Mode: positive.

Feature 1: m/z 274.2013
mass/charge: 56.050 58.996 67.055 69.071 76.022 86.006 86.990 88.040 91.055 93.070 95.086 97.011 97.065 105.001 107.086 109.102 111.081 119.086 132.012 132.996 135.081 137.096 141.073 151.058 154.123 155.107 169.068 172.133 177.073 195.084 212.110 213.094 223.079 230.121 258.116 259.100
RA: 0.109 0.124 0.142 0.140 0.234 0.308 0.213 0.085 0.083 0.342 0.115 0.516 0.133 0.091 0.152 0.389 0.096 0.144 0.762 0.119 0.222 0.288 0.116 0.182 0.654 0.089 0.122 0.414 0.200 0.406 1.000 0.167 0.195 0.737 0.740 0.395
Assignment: Tentative composition C14H28NO4+. This scan alone may not settle the call. Much of the strong signal is not assigned to this ion. Observed at 2.7 min.

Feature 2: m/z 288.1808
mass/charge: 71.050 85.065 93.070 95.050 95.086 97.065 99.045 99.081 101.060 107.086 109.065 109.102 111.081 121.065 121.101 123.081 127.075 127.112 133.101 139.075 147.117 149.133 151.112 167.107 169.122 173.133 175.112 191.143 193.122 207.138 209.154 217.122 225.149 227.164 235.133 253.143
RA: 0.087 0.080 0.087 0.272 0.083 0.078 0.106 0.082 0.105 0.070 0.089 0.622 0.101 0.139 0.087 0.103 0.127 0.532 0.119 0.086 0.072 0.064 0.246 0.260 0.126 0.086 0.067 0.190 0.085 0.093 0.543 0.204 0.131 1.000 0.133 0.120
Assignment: Likely formula C14H22O5 ([M+NH4]+, ion C14H26NO5+). Observed at 2.8 min.
Assigned peaks: 235.133 = C14H19O3+ (2 H2O + NH3 lost); 227.164 = C13H23O3+ (CH3NO2 lost); 225.149 = C13H21O3+ (CH5NO2 lost); 217.122 = C14H17O2+ (H9NO3 lost); 209.154 = C13H21O2+ (CH5NO3 lost); 207.138 = C13H19O2+ (CH7NO3 lost); 193.122 = C12H17O2+ (C2H9NO3 lost); 191.143 = C13H19O+ (CH7NO4 lost); 175.112 = C12H15O+; 173.133 = C13H17+; 169.122 = C10H17O2+; 167.107 = C10H15O2+; 151.112 = C10H15O+; 149.133 = C11H17+; 147.117 = C11H15+; 139.075 = C8H11O2+; 133.101 = C10H13+; 127.112 = C8H15O+; 127.075 = C7H11O2+; 123.081 = C8H11O+; 121.101 = C9H13+; 121.065 = C8H9O+; 111.081 = C7H11O+; 109.102 = C8H13+; 109.065 = C7H9O+; 107.086 = C8H11+; 101.060 = C5H9O2+; 99.081 = C6H11O+; 99.045 = C5H7O2+; 97.065 = C6H9O+; 95.086 = C7H11+; 95.050 = C6H7O+; 93.070 = C7H9+; 85.065 = C5H9O+; 71.050 = C4H7O+

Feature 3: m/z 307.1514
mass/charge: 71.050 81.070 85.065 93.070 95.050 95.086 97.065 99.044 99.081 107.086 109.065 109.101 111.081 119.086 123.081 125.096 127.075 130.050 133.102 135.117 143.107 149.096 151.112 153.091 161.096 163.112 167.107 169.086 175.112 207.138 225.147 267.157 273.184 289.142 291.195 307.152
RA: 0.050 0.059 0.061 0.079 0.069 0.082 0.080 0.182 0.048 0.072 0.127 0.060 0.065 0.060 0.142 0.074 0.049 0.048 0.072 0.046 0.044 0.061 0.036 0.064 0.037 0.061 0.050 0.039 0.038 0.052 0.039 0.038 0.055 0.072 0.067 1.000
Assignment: Tentative composition C15H24NaO5+. Observed at 2.8 min.
Assigned peaks: 307.152 = C15H24NaO5+ (precursor); 289.142 = C15H22NaO4+ (H2O lost); 225.147 = C11H22NaO3+ (C4H2O2 lost); 207.138 = C13H19O2+; 175.112 = C12H15O+; 169.086 = C9H13O3+; 167.107 = C10H15O2+; 163.112 = C11H15O+; 161.096 = C11H13O+; 153.091 = C9H13O2+; 151.112 = C10H15O+; 149.096 = C10H13O+; 143.107 = C8H15O2+; 135.117 = C10H15+; 133.102 = C10H13+; 127.075 = C7H11O2+; 125.096 = C8H13O+; 123.081 = C8H11O+; 119.086 = C9H11+; 111.081 = C7H11O+; 109.101 = C8H13+; 109.065 = C7H9O+; 107.086 = C8H11+; 99.081 = C6H11O+; 99.044 = C5H7O2+; 97.065 = C6H9O+; 95.086 = C7H11+; 95.050 = C6H7O+; 93.070 = C7H9+; 85.065 = C5H9O+; 81.070 = C6H9+; 71.050 = C4H7O+

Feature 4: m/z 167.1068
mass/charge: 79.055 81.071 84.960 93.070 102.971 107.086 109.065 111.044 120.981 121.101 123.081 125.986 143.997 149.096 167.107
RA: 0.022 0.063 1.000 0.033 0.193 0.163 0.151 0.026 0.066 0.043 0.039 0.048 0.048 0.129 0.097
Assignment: Likely formula C10H14O2 ([M+H]+, ion C10H15O2+). Much of the strong signal is not assigned to this ion. Observed at 2.7 min.

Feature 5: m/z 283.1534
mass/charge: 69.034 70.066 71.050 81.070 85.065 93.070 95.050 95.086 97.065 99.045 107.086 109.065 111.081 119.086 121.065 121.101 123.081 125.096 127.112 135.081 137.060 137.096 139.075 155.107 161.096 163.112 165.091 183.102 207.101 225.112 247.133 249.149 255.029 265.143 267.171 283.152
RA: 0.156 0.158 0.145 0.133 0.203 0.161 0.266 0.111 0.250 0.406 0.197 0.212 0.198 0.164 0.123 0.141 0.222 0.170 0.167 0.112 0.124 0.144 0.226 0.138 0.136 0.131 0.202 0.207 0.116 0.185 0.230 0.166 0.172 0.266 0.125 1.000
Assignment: Neutral losses: H2O to 265.143, 2 H2O to 247.133, C6H10O4 to 137.096, C6H10O5 to 121.101. By mass alone: 163.112 C11H15O+, 155.107 C9H15O2+, 137.096 C9H13O+, 135.081 C9H11O+, 127.112 C8H15O+, 125.096 C8H13O+, 123.081 C8H11O+, 121.101 C9H13+, 121.065 C8H9O+, 119.086 C9H11+, 111.081 C7H11O+, 109.065 C7H9O+, 107.086 C8H11+, 99.045 C5H7O2+, 97.065 C6H9O+, 95.086 C7H11+, 95.050 C6H7O+, 93.070 C7H9+, 85.065 C5H9O+, 81.070 C6H9+. Observed at 2.7 min.

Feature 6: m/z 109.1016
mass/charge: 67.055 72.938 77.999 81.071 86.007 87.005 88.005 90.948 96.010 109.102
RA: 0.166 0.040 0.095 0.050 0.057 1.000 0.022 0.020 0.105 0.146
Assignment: Composition C8H13+; not identified further. This scan alone may not settle the call. Much of the strong signal is not assigned to this ion. Observed at 2.8 min.

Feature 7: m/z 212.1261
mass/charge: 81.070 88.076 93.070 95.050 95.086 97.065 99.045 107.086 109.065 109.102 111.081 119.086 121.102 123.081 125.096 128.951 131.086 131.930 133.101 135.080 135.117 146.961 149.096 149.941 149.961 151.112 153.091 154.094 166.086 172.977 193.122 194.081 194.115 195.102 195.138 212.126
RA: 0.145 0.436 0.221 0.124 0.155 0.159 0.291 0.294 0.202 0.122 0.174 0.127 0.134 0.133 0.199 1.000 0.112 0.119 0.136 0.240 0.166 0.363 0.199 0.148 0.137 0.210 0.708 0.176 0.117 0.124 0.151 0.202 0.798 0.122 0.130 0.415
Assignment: Neutral losses: H2O to 194.115. By mass alone: 135.080 C9H11O+, 88.076 C4H10NO+. Observed at 2.7 min.

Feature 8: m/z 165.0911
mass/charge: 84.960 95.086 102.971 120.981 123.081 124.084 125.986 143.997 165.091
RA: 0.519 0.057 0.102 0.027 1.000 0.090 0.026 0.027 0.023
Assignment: Likely formula C10H12O2 ([M+H]+, ion C10H13O2+). Observed at 2.8 min.
Assigned peaks: 165.091 = C10H13O2+ (precursor); 123.081 = C8H11O+ (C2H2O lost); 95.086 = C7H11+ (C3H2O2 lost)

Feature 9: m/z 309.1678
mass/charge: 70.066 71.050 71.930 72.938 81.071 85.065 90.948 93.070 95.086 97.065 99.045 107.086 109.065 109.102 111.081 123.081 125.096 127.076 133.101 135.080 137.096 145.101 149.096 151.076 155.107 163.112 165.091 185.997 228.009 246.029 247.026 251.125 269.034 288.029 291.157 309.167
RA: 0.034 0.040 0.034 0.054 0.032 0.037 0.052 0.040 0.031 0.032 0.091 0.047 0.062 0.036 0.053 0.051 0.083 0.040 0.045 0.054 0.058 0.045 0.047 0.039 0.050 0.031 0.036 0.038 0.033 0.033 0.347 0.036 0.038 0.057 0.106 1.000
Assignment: Neutral losses: H2O to 291.157. By mass alone: 137.096 C9H13O+, 135.080 C9H11O+, 133.101 C10H13+, 127.076 C7H11O2+, 125.096 C8H13O+, 123.081 C8H11O+, 111.081 C7H11O+, 109.102 C8H13+, 109.065 C7H9O+, 107.086 C8H11+, 99.045 C5H7O2+, 97.065 C6H9O+, 95.086 C7H11+, 93.070 C7H9+, 85.065 C5H9O+, 81.071 C6H9+. Observed at 2.7 min.

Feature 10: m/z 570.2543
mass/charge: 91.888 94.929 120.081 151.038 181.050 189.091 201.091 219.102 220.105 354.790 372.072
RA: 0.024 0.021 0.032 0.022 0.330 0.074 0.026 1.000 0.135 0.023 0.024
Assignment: [M+NH4]+ of C27H36O12; a weak lead is 5'-Methoxyisolariciresinol 3alpha-O-beta-glucopyranoside, COc1cc2c(cc1O)C(c1cc(OC)c(O)c(OC)c1)C(COC1OC(CO)C(O)C(O)C1O)C(CO)C2 or something close to it. Class: Lignan glycosides. Observed at 2.7 min.
Assigned peaks: 219.102 = C13H15O3+; 189.091 = C12H13O2+; 181.050 = C9H9O4+
Candidates for C27H36O12 [M+NH4]+, with the chance of each: 5'-Methoxyisolariciresinol 3alpha-O-beta-glucopyranoside, COc1cc2c(cc1O)C(c1cc(OC)c(O)c(OC)c1)C(COC1OC(CO)C(O)C(O)C1O)C(CO)C2 (17%); Lyoniside, COc1cc(C2c3c(cc(OC)c(O)c3OC)CC(CO)C2COC2OCC(O)C(O)C2O)cc(OC)c1O (13%); something else (70%)

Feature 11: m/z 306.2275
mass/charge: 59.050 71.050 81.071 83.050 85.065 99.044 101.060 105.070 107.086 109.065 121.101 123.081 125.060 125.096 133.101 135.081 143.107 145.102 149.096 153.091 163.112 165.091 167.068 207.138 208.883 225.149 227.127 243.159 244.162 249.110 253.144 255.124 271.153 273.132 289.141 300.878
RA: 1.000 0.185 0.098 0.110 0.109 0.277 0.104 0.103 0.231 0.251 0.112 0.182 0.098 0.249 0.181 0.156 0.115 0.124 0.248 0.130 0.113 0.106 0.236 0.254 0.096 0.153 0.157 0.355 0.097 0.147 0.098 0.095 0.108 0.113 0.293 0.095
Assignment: Tentative composition C15H32NO5+. Observed at 2.8 min.
Assigned peaks: 243.159 = C13H23O4+ (C2H9NO lost); 225.149 = C13H21O3+ (C2H11NO2 lost); 165.091 = C10H13O2+; 163.112 = C11H15O+; 153.091 = C9H13O2+; 149.096 = C10H13O+; 145.102 = C11H13+; 143.107 = C8H15O2+; 135.081 = C9H11O+; 133.101 = C10H13+; 125.096 = C8H13O+; 125.060 = C7H9O2+; 123.081 = C8H11O+; 121.101 = C9H13+; 109.065 = C7H9O+; 107.086 = C8H11+; 105.070 = C8H9+; 101.060 = C5H9O2+; 99.044 = C5H7O2+; 85.065 = C5H9O+; 83.050 = C5H7O+; 81.071 = C6H9+; 71.050 = C4H7O+; 59.050 = C3H7O+

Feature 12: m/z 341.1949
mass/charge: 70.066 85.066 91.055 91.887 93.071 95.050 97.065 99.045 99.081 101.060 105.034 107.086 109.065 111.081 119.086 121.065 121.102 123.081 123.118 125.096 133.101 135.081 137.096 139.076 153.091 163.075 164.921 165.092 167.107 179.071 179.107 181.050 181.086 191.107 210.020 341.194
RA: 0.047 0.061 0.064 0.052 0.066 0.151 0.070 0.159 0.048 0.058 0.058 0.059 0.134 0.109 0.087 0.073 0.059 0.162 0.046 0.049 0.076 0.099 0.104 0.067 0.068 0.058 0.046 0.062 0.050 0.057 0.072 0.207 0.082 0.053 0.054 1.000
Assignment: By mass alone: 167.107 C10H15O2+, 165.092 C10H13O2+, 139.076 C8H11O2+, 137.096 C9H13O+, 135.081 C9H11O+, 133.101 C10H13+, 125.096 C8H13O+, 123.081 C8H11O+, 121.102 C9H13+, 121.065 C8H9O+, 119.086 C9H11+, 111.081 C7H11O+, 109.065 C7H9O+, 107.086 C8H11+, 101.060 C5H9O2+, 99.081 C6H11O+, 99.045 C5H7O2+, 97.065 C6H9O+, 95.050 C6H7O+, 91.055 C7H7+, 85.066 C5H9O+. Observed at 2.7 min.

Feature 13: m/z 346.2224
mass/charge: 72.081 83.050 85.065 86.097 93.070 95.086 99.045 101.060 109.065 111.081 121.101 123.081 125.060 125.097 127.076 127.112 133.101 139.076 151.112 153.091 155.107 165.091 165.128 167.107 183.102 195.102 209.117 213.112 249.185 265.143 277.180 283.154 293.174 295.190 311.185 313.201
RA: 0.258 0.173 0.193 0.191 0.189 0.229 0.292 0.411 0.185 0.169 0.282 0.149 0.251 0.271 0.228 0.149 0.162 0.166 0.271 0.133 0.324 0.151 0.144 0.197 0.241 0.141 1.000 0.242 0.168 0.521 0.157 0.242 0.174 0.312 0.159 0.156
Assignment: Tentative composition C17H32NO6+. Observed at 2.8 min.
Assigned peaks: 283.154 = C15H23O5+ (C2H9NO lost); 249.185 = C16H25O2+ (CH7NO4 lost); 213.112 = C11H17O4+; 183.102 = C10H15O3+; 167.107 = C10H15O2+; 165.128 = C11H17O+; 165.091 = C10H13O2+; 155.107 = C9H15O2+; 153.091 = C9H13O2+; 151.112 = C10H15O+; 139.076 = C8H11O2+; 133.101 = C10H13+; 127.112 = C8H15O+; 127.076 = C7H11O2+; 125.097 = C8H13O+; 125.060 = C7H9O2+; 123.081 = C8H11O+; 121.101 = C9H13+; 111.081 = C7H11O+; 109.065 = C7H9O+; 101.060 = C5H9O2+; 99.045 = C5H7O2+; 95.086 = C7H11+; 93.070 = C7H9+; 85.065 = C5H9O+; 83.050 = C5H7O+

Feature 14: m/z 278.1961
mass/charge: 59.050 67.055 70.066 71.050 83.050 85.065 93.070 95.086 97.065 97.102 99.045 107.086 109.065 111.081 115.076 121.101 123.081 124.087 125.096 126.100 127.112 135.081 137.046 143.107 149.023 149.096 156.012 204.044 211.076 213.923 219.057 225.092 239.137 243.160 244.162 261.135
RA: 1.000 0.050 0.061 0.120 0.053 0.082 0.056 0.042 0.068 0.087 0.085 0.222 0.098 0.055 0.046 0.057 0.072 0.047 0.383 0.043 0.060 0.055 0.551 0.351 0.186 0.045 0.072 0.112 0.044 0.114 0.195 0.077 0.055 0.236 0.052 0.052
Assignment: Likely formula C13H24O5 ([M+NH4]+, ion C13H28NO5+). Observed at 2.8 min.
Assigned peaks: 243.160 = C13H23O4+ (H2O + NH3 lost); 149.096 = C10H13O+; 143.107 = C8H15O2+; 135.081 = C9H11O+; 127.112 = C8H15O+; 125.096 = C8H13O+; 123.081 = C8H11O+; 121.101 = C9H13+; 115.076 = C6H11O2+; 111.081 = C7H11O+; 109.065 = C7H9O+; 107.086 = C8H11+; 99.045 = C5H7O2+; 97.102 = C7H13+; 97.065 = C6H9O+; 95.086 = C7H11+; 93.070 = C7H9+; 85.065 = C5H9O+; 83.050 = C5H7O+; 71.050 = C4H7O+; 67.055 = C5H7+; 59.050 = C3H7O+

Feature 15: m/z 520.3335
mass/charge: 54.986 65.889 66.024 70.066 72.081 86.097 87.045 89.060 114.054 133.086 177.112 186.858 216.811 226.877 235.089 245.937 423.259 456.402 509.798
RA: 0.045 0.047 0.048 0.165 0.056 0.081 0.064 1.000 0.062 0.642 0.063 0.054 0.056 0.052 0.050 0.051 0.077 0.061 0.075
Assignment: [M+NH4]+ of C22H46O12, probably undecaethylene glycol, OCCOCCOCCOCCOCCOCCOCCOCCOCCOCCOCCO. Class: Organooxygen compounds. Observed at 2.7 min.
Assigned peaks: 423.259 = C20H39O9+ (C2H11NO3 lost); 177.112 = C8H17O4+ from *CCOCCOCCOCCO; 133.086 = C6H13O3+ from *CCOCCOCCO; 89.060 = C4H9O2+ from *CCOCCO; 87.045 = C4H7O2+
Candidates for C22H46O12 [M+NH4]+, with the chance of each: undecaethylene glycol, OCCOCCOCCOCCOCCOCCOCCOCCOCCOCCOCCO (77%); something else (23%)

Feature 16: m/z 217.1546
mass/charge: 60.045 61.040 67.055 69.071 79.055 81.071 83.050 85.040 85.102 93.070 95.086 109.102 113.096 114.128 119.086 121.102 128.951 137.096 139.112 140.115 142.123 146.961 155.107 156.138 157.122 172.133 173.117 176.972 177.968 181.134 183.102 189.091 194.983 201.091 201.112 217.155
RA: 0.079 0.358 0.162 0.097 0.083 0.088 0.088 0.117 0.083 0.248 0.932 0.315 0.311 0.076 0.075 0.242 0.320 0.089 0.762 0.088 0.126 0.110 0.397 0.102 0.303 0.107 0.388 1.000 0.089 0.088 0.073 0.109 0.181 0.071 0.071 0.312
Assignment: Likely formula C10H20N2O3 ([M+H]+, ion C10H21N2O3+). This scan alone may not settle the call. Observed at 2.8 min.
Assigned peaks: 217.155 = C10H21N2O3+ (precursor); 181.134 = C10H17N2O+ (2 H2O lost); 173.117 = C9H17O3+ (CH4N2 lost); 172.133 = C9H18NO2+ (CH3NO lost); 157.122 = C9H17O2+ (CH4N2O lost); 156.138 = C9H18NO+ (CH3NO2 lost); 155.107 = C9H15O2+ (CH6N2O lost); 142.123 = C8H16NO+ (C2H5NO2 lost); 139.112 = C9H15O+ (CH6N2O2 lost); 137.096 = C9H13O+ (CH8N2O2 lost); 121.102 = C9H13+ (CH8N2O3 lost); 119.086 = C9H11+ (CH10N2O3 lost); 114.128 = C7H16N+; 113.096 = C7H13O+; 109.102 = C8H13+; 95.086 = C7H11+; 93.070 = C7H9+; 85.102 = C6H13+; 85.040 = C3H5N2O+; 83.050 = C5H7O+; 81.071 = C6H9+; 79.055 = C6H7+; 69.071 = C5H9+; 67.055 = C5H7+; 60.045 = C2H6NO+

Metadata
Source: Homo sapiens
Acquired on: Q Exactive
Study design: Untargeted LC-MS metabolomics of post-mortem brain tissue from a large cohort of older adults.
Sample metadata: material: brain tissue
Title: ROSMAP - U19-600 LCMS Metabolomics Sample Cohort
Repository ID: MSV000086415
